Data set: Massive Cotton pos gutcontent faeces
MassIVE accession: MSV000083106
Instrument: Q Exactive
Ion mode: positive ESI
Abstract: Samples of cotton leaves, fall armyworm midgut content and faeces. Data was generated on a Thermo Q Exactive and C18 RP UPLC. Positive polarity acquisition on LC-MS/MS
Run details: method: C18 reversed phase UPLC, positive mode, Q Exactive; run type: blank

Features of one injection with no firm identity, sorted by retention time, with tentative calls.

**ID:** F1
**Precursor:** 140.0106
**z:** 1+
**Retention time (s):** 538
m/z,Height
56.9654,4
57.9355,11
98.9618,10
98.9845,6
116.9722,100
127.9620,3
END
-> Tentative composition C4H7KNO2+. This ion alone may not settle the call. Much of the strong signal is not assigned to this ion.

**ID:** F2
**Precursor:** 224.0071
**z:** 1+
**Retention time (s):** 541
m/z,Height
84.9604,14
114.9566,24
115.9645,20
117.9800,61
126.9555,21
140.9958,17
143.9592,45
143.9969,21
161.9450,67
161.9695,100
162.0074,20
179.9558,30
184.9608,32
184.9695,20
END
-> Likely inorganic or metal-containing ion.

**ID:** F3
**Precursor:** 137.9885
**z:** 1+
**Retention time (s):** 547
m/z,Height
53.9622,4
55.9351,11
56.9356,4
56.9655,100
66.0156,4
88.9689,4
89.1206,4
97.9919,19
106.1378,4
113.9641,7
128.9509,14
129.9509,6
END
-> Likely inorganic or metal-containing ion.

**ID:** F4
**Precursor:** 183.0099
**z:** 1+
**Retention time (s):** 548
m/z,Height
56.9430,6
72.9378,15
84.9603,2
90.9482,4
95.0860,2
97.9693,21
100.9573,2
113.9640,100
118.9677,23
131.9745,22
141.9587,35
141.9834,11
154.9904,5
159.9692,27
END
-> Likely inorganic or metal-containing ion.

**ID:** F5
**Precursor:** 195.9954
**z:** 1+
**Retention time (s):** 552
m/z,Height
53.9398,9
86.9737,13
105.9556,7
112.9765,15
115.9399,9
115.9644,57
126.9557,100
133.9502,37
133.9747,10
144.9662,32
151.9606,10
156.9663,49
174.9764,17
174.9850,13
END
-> Likely inorganic or metal-containing ion.

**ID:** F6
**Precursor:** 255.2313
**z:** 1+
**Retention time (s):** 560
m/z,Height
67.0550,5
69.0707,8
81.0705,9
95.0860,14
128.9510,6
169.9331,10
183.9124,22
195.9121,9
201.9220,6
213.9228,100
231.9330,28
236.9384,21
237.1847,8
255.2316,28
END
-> Low-mass fragments fit 95.0860 C7H11+, 81.0705 C6H9+, 69.0707 C5H9+, 67.0550 C5H7+.

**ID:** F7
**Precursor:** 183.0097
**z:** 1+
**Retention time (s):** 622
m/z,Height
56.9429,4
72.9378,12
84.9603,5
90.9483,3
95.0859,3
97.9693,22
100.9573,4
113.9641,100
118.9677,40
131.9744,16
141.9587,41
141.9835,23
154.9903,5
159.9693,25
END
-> Likely inorganic or metal-containing ion.

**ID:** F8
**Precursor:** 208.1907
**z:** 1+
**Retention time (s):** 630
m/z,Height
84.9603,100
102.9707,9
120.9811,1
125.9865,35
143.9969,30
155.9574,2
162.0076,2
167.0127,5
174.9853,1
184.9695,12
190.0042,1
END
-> Tentative composition C10H26NO3+. This spectrum alone may not be enough to confirm it. Much of the strong signal is not assigned to this ion.

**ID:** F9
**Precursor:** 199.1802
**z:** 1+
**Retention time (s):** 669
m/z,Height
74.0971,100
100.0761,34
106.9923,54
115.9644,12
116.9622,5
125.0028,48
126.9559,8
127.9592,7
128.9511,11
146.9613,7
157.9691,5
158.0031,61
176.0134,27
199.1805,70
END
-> Tentative composition C11H23N2O+. Much of the strong signal is not assigned to this ion.

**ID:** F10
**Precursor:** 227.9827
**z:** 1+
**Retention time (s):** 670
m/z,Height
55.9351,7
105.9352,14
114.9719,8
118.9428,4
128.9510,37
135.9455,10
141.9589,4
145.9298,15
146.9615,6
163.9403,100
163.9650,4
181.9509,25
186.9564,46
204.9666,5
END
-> Likely inorganic or metal-containing ion.

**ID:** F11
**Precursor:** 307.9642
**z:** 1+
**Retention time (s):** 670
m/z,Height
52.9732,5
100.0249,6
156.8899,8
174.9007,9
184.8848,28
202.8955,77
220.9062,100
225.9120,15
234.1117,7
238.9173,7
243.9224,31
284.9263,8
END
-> Likely inorganic or metal-containing ion.

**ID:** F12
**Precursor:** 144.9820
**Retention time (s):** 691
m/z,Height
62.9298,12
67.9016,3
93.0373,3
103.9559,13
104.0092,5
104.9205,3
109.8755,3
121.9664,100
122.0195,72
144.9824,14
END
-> Likely inorganic or metal-containing ion.

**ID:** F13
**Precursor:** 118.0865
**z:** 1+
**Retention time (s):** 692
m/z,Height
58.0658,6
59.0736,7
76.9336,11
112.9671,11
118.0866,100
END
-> Tentative composition C5H12NO2+.

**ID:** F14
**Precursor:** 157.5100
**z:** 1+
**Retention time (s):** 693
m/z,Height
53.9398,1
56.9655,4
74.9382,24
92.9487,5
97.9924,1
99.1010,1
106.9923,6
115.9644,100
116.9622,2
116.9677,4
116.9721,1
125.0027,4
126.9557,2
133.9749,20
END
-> Likely inorganic or metal-containing ion.

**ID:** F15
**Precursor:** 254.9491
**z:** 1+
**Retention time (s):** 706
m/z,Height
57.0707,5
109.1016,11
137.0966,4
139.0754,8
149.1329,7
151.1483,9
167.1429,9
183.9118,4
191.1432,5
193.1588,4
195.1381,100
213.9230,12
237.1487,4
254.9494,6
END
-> Likely inorganic or metal-containing ion. This scan alone may not settle the call.
